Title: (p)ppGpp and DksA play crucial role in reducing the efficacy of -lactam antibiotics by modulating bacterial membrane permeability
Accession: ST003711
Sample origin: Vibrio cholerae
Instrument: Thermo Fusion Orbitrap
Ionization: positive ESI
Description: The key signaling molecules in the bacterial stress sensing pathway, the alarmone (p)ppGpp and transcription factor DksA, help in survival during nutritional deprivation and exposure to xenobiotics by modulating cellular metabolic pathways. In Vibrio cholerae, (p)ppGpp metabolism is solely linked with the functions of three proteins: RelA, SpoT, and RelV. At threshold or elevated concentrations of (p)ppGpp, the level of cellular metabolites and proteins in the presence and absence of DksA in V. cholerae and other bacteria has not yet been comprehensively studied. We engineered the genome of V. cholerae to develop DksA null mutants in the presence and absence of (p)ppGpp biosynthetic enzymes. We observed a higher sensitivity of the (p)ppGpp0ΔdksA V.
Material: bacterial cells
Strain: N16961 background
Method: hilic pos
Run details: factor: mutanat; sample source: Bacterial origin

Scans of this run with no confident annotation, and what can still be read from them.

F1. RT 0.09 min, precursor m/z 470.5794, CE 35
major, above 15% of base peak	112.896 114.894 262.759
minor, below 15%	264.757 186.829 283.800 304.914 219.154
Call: Reads as inorganic or metal-containing ion. Confidence 0.80.

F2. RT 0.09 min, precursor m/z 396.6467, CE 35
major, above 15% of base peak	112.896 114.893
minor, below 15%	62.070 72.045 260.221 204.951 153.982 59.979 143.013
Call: Reads as inorganic or metal-containing ion. Confidence 0.65.

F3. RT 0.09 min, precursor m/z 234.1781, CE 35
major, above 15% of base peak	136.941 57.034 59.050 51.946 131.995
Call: Ion formula C12H25O4+; adduct and structure open. What was isolated is the M+1 isotope of that ion. The spectrum may be mixed.

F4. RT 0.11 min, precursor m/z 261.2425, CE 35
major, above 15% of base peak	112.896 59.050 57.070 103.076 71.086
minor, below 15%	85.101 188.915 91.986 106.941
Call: Likely formula C15H32O3 ([M+H]+, ion C15H33O3+). Likely class: Organooxygen compounds. Confidence 0.96.
Chance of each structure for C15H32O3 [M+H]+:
1-[2-(2-methoxyethoxy)ethoxy]decane, CCCCCCCCCCOCCOCCOC, p=0.45
something else, p=0.55
Peaks:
103.076 C5H11O2+ (loss of C10H22O)
85.101 C6H13+ (loss of C9H20O3)
71.086 C5H11+ (loss of C10H22O3)
59.050 C3H7O+
57.070 C4H9+

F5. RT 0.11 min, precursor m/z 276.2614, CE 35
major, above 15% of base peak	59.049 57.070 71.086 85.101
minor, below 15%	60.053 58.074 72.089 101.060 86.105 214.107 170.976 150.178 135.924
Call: Likely formula C16H34O3 ([M+H]+, ion C16H35O3+). What was isolated is the M+1 isotope of that ion. Confidence 0.92.

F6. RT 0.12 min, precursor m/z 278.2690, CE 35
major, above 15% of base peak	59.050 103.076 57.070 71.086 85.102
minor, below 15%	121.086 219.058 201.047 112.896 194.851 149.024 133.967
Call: Tentatively 1-[2-(2-methoxyethoxy)ethoxy]decane, CCCCCCCCCCOCCOCCOC or a related isomer (C15H32O3, [M+NH4]+). Likely class: Organooxygen compounds. Confidence 0.52.
Chance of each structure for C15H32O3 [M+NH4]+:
1-[2-(2-methoxyethoxy)ethoxy]decane, CCCCCCCCCCOCCOCCOC, p=0.52
2-(1-decoxypropan-2-yloxy)ethanol, CCCCCCCCCCOCC(C)OCCO, p=0.04
something else, p=0.44
Peaks:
121.086 C5H13O3+ (loss of C10H23N)
103.076 C5H11O2+ (loss of C10H25NO)
85.102 C6H13+ (loss of C9H23NO3)
71.086 C5H11+
59.050 C3H7O+
57.070 C4H9+

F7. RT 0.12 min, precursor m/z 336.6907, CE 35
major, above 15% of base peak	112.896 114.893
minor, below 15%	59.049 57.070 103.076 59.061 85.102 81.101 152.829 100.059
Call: Reads as inorganic or metal-containing ion. Confidence 0.80.

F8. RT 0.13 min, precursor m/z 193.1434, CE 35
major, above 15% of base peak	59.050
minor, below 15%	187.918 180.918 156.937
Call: Likely formula C9H20O4 ([M+H]+, ion C9H21O4+). Confidence 0.70.
Peaks:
59.050 C3H7O+ (loss of C6H14O3)

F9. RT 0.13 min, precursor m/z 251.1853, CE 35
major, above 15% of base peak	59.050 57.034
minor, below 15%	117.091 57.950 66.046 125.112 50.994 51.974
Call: Tentatively Tetrapropylene glycol, CC(O)COC(C)COC(C)COC(C)CO or a related isomer (C12H26O5, [M+H]+). Likely class: Organooxygen compounds. Confidence 0.51.
Chance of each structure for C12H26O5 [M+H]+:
Tetrapropylene glycol, CC(O)COC(C)COC(C)COC(C)CO, p=0.32
CC(O)COCC(C)OC(C)COCC(C)O, p=0.07
1-[2-[2-(2-hydroxypropoxy)propoxy]propoxy]propan-2-ol, CC(O)COCC(C)OCC(C)OCC(C)O, p=0.06
3-[3-[3-(3-hydroxypropoxy)propoxy]propoxy]propan-1-ol, OCCCOCCCOCCCOCCCO, p=0.04
something else, p=0.51
Peaks:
117.091 C6H13O2+ (loss of C6H14O3)
59.050 C3H7O+ (loss of C9H20O4)
57.034 C3H5O+ (loss of C9H22O4)

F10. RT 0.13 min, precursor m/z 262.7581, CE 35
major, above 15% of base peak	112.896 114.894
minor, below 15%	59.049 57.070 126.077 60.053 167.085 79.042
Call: Unknown.

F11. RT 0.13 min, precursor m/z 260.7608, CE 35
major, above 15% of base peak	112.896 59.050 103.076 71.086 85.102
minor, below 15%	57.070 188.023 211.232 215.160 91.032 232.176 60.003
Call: No confident match or formula. The spectrum may be mixed.

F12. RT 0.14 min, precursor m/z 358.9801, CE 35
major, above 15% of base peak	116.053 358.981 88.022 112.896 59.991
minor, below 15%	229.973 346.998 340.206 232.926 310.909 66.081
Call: Reads as aluminium adduct ion (AlC15H8O7S+). Confidence 0.62.

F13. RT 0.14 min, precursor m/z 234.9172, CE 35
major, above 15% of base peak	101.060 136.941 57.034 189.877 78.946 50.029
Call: Neutral losses: H3PO4 to 136.941. The spectrum may be mixed.

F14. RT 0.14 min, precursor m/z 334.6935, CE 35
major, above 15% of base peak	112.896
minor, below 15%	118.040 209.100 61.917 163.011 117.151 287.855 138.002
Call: Reads as inorganic or metal-containing ion. A better scan would help confirm this. Confidence 0.78.

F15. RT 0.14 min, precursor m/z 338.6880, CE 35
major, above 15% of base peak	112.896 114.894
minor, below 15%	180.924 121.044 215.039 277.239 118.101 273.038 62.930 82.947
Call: Reads as inorganic or metal-containing ion. Confidence 0.65.

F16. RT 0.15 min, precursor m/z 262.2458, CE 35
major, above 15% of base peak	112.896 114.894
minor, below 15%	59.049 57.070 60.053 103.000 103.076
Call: Ion formula C15H33O3+; adduct and structure open. What was isolated is the M+1 isotope of that ion. The spectrum may be mixed.

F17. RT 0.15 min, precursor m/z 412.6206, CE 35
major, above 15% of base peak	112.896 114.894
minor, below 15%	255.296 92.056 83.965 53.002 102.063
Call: Reads as inorganic or metal-containing ion. A better scan would help confirm this. Confidence 0.78.

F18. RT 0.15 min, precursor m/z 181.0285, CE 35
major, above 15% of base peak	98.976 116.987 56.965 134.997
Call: Reads as inorganic or metal-containing ion. Confidence 0.80.

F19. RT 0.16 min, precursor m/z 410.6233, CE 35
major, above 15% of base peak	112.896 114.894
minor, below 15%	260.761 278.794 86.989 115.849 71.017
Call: Reads as inorganic or metal-containing ion. A better scan would help confirm this. Confidence 0.78.

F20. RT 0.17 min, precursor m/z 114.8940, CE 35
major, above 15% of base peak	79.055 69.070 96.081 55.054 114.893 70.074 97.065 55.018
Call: No confident match or formula.

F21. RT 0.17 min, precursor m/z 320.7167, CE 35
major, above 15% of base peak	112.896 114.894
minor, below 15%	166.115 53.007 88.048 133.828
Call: Reads as inorganic or metal-containing ion. A better scan would help confirm this. Confidence 0.78.

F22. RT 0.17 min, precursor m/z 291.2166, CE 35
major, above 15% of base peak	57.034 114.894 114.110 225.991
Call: Tentative composition C15H31O5+. Much of the strong signal is not assigned to this ion.

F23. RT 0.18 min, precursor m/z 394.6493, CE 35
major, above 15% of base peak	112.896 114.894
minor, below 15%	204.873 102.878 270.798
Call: Reads as inorganic or metal-containing ion. Confidence 0.65.

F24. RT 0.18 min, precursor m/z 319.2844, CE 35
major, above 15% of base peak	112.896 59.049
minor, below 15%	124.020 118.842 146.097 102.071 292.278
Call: No confident match or formula. The spectrum may be mixed.

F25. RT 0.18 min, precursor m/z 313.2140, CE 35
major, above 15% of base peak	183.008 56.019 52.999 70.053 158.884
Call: Ion formula C16H34KO3+; adduct and structure open. This ion alone may not settle the call. Much of the strong signal is not assigned to this ion.

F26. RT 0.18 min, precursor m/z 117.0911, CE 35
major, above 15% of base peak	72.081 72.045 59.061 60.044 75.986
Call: Tentative composition C6H13O2+. Possibly formed in the source. Much of the strong signal is not assigned to this ion.

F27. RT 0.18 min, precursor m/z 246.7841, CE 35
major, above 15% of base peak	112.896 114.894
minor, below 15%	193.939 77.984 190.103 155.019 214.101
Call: Reads as inorganic or metal-containing ion. A better scan would help confirm this. Confidence 0.78.

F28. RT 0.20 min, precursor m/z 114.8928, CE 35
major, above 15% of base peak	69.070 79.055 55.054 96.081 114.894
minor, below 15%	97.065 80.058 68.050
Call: Not annotated.

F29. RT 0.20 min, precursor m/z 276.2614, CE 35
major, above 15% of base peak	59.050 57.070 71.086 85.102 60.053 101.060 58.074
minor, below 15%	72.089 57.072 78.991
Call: Likely formula C16H34O3 ([M+H]+, ion C16H35O3+). What was isolated is the M+1 isotope of that ion. Confidence 0.91.
